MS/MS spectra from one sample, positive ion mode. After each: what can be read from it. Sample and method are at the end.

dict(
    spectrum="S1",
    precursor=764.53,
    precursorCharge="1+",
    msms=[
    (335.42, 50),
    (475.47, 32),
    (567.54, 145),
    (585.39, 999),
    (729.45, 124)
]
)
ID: Best ion formula, uncertain: C43H75NO8P+. The call may need more than this one scan. (p = 0.66). Eluted at 2832 s. Collision energy 35.

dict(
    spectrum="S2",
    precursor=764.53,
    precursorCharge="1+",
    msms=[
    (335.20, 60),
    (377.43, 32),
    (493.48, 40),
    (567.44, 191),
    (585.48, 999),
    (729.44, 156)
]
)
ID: Best ion formula, uncertain: C43H75NO8P+. The call may need more than this one scan. (p = 0.69). Eluted at 2834 s. Collision energy 35.

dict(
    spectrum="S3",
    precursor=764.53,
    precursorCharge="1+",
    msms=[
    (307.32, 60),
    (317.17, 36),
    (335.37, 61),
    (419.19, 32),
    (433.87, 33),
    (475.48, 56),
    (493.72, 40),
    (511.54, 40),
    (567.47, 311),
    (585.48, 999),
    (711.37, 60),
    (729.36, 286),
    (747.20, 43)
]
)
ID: Best ion formula, uncertain: C43H75NO8P+. The call may need more than this one scan. (p = 0.70). Eluted at 2829 s. Collision energy 35.

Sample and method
Data set: Comparison of leaf metabolites among spinach varieties 2
Repository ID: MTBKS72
